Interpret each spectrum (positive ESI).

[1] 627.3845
+++ (25-100%) at m/z 70.066 [C4H8N+] 72.081 [C4H10N+] 84.081 [C5H10N+] 86.097 [C5H12N+] 244.165 627.381 [C28H51N8O8+ (precursor)].
++ (5-25%) at m/z 84.045 [C4H6NO+] 102.055 [C4H8NO2+] 110.071 [C5H8N3+] 129.102 [C6H13N2O+] 130.086 [C6H12NO2+] 136.076 [C8H10NO+] 147.113 [C6H15N2O2+] 185.165 [C10H21N2O+] 213.159 226.155 [C11H20N3O2+].
Interpretation: Best ion formula, uncertain: C28H51N8O8+. Estimated probability 0.80. Elutes at 96 s.

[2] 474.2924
+++ (25-100%) at m/z 70.066 [C4H8N+] 72.081 [C4H10N+] 84.045 [C4H6NO+] 84.081 [C5H10N+] 86.097 [C5H12N+] 129.102 [C6H13N2O+] 474.295 [C21H40N5O7+ (precursor)].
++ (5-25%) at m/z 56.050 [C3H6N+] 60.045 [C2H6NO+] 74.060 [C3H8NO+] 98.061 [C5H8NO+] 101.071 [C4H9N2O+] 102.055 [C4H8NO2+] 110.072 [C5H8N3+] 116.071 [C5H10NO2+] 126.091 [C7H12NO+] 130.087 [C6H12NO2+] 147.113 [C6H15N2O2+] 254.149 [C12H20N3O3+].
+ (0-5%) at m/z 85.085 87.056 [C3H7N2O+] 88.040 [C3H6NO2+] 115.087 [C5H11N2O+] 143.118 [C7H15N2O+] 173.092 [C7H13N2O3+].
Interpretation: Ion C21H40N5O7+, likely [M+H]+ of C21H39N5O7; structure open. Estimated probability 0.76. Elutes at 97 s.

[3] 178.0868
+++ (25-100%) at m/z 160.076 [C10H10NO+].
++ (5-25%) at m/z 115.054 [C9H7+] 132.081 [C9H10N+] 146.060 [C9H8NO+] 161.079 178.086 [C10H12NO2+ (precursor)].
Interpretation: [M+H]+ of C10H11NO2, probably 5-Hydroxytryptophol, OCCc1c[nH]c2ccc(O)cc12. Likely class: Indoles and derivatives. Estimated probability 0.82. Elutes at 97 s.
Structure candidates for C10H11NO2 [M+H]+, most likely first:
- 5-Hydroxytryptophol, OCCc1c[nH]c2ccc(O)cc12 (82%)
- none of these (18%)

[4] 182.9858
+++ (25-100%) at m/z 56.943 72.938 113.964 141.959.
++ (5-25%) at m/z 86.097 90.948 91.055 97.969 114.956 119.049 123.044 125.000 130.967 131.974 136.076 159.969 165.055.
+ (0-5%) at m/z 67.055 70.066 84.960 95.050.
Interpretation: Likely inorganic or metal-containing ion. Estimated probability 0.80. Elutes at 102 s.

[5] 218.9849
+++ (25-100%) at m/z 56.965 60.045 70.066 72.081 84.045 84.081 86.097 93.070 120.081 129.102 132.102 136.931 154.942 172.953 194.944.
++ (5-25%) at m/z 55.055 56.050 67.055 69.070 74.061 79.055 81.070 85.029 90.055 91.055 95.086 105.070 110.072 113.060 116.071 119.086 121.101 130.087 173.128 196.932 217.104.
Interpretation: Likely inorganic or metal-containing ion. This scan alone may not settle the call. Estimated probability 0.78. Elutes at 105 s.

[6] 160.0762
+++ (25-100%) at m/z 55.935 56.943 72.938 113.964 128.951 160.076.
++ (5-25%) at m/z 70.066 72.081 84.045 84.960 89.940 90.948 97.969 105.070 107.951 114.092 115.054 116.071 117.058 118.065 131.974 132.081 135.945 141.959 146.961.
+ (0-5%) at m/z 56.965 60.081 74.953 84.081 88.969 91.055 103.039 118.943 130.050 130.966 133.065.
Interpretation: Best ion formula, uncertain: C10H10NO+. Another ion of the same compound would help confirm this. Some main peaks are unassigned, so the spectrum may be mixed. Elutes at 101 s.

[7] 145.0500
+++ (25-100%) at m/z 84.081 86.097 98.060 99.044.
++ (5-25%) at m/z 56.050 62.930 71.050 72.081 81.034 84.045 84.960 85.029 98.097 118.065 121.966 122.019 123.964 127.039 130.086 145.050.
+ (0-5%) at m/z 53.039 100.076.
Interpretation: Mass differences fit H2O to 127.039, CH2O2 to 99.044, C2H2O3 to 71.050. By mass alone: 99.044 C5H7O2+, 85.029 C4H5O2+, 84.045 C4H6NO+, 81.034 C5H5O+, 71.050 C4H7O+. No formula scored well. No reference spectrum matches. Elutes at 99 s.

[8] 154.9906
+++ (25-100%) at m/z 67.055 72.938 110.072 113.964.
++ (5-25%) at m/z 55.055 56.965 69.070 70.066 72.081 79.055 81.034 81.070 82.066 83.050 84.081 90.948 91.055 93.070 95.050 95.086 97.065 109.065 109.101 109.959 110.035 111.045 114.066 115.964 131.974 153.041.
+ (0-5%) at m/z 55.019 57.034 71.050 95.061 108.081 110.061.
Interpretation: Reads as iron adduct ion (FeC4H7N2O+). Estimated probability 0.94. Elutes at 99 s.

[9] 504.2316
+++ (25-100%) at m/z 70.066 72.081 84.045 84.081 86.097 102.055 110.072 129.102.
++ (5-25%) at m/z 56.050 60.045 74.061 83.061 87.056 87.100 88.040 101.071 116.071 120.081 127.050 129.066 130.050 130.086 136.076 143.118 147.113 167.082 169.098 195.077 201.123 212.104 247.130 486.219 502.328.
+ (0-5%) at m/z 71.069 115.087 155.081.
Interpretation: By mass alone: 169.098 C8H13N2O2+, 147.113 C6H15N2O2+, 136.076 C8H10NO+, 130.050 C5H8NO3+, 129.066 C5H9N2O2+, 127.050 C5H7N2O2+, 120.081 C8H10N+, 116.071 C5H10NO2+, 110.072 C5H8N3+, 102.055 C4H8NO2+, 101.071 C4H9N2O+, 88.040 C3H6NO2+, 87.056 C3H7N2O+, 86.097 C5H12N+, 84.081 C5H10N+, 84.045 C4H6NO+, 83.061 C4H7N2+, 74.061 C3H8NO+, 72.081 C4H10N+, 70.066 C4H8N+, 60.045 C2H6NO+, 56.050 C3H6N+. Possible markers: 110.072 (histidine immonium), 86.097 (leucine or isoleucine immonium), 84.081 (lysine or pipecolate immonium). Formula candidates: C29H34N3O3S+ (score 0.22, explains 97%). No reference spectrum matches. Elutes at 101 s.

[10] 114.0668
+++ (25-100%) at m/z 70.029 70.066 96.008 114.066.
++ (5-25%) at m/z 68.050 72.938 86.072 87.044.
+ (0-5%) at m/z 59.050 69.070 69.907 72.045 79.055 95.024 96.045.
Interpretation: Best ion formula, uncertain: C4H8N3O+. Elutes at 96 s.

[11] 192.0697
+++ (25-100%) at m/z 56.050 [C3H6N+] 98.060 [C5H8NO+] 104.053 [C4H10NS+] 144.066 [C6H10NO3+] 146.060.
++ (5-25%) at m/z 61.011 [C2H5S+] 70.066 [C4H8N+] 84.081 [C5H10N+] 86.097 [C5H12N+] 91.055 [C7H7+] 105.070 105.963 107.960 133.032 [C5H9O2S+] 135.044 147.063 149.953 150.058 [C5H12NO2S+] 174.055.
+ (0-5%) at m/z 58.066 [C3H8N+] 81.070 [C6H9+] 102.055 [C4H8NO2+] 107.050 [C7H7O+] 167.977.
Interpretation: Best ion formula, uncertain: C7H14NO3S+. Likely class: Carboxylic acids and derivatives. Estimated probability 0.90. Elutes at 95 s.

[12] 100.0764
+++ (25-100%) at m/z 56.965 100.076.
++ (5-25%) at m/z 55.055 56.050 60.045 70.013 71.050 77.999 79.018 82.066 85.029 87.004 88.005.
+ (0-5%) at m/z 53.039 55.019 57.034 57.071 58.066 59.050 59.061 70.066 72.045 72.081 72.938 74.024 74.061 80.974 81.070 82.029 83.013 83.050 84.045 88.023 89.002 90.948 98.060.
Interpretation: Ion C5H10NO+, likely [M+H]+ of C5H9NO; structure open. Elutes at 97 s.

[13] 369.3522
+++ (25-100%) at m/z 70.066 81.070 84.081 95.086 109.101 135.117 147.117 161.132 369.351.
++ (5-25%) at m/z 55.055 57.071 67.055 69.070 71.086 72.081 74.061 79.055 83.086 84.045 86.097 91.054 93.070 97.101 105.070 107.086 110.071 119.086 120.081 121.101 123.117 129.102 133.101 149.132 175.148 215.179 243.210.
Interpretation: By mass alone: 161.132 C12H17+, 149.132 C11H17+, 147.117 C11H15+, 135.117 C10H15+, 133.101 C10H13+, 123.117 C9H15+, 121.101 C9H13+, 120.081 C8H10N+, 119.086 C9H11+, 110.071 C5H8N3+, 109.101 C8H13+, 107.086 C8H11+, 105.070 C8H9+, 97.101 C7H13+, 95.086 C7H11+, 93.070 C7H9+, 91.054 C7H7+, 86.097 C5H12N+, 84.081 C5H10N+, 84.045 C4H6NO+, 83.086 C6H11+, 81.070 C6H9+, 79.055 C6H7+, 74.061 C3H8NO+, 72.081 C4H10N+, 71.086 C5H11+, 70.066 C4H8N+, 69.070 C5H9+, 67.055 C5H7+, 57.071 C4H9+, 55.055 C4H7+. Possible markers: 120.081 (phenylalanine immonium), 110.071 (histidine immonium), 91.054 (benzyl or tropylium). No formula scored well. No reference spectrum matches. Elutes at 99 s.

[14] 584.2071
+++ (25-100%) at m/z 70.066 [C4H8N+] 84.081 [C5H10N+] 86.097 [C5H12N+] 110.072 [C5H8N3+] 129.102 [C6H13N2O+] 147.059 [C5H11N2OS+] 177.033 231.043 325.099 454.145.
++ (5-25%) at m/z 56.050 [C3H6N+] 72.081 [C4H10N+] 84.045 [C4H6NO+] 101.071 [C4H9N2O+] 102.055 [C4H8NO2+] 116.071 [C5H10NO2+] 118.032 [C4H8NOS+] 120.081 [C8H10N+] 130.050 [C5H8NO3+] 131.045 [C4H7N2O3+] 136.076 [C8H10NO+] 147.112 [C6H15N2O2+] 149.074 [C5H13N2OS+] 155.082 [C7H11N2O2+] 181.047 185.038 [C7H9N2O2S+] 209.005 326.100 436.130.
+ (0-5%) at m/z 60.045 [C2H6NO+] 71.061 [C3H7N2+] 74.007 [C2H4NS+] 74.061 [C3H8NO+] 130.087 [C6H12NO2+] 141.102 [C7H13N2O+] 199.071 [C8H11N2O4+].
Interpretation: Best ion formula, uncertain: C21H38N5O10S2+. Estimated probability 0.59. Elutes at 104 s.
Structure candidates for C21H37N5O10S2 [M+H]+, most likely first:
- CC(C)(CO)C(O)C(=O)NCCC(=O)NCCSSCC(NC(=O)CCC(N)C(=O)O)C(=O)NCC(=O)O (in silico) (16%)
- none of these (84%)

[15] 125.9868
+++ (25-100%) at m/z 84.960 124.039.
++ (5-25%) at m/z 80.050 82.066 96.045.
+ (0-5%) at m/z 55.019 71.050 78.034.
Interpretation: No formula scored well. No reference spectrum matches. Elutes at 100 s.

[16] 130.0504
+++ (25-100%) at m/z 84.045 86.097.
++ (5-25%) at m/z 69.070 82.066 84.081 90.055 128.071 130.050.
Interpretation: Composition C5H8NO3+; not identified further. Some main peaks are unassigned, so the spectrum may be mixed. Elutes at 100 s.

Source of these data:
Source: Mus musculus
MS platform: Q Exactive Plus
Preparation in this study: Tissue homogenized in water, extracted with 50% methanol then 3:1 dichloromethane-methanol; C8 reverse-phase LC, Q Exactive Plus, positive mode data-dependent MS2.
Intestine segment position: B
Health: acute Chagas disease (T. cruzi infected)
Material: large intestine tissue
Treatment: benznidazole
Time: 10 days of treatment
Project: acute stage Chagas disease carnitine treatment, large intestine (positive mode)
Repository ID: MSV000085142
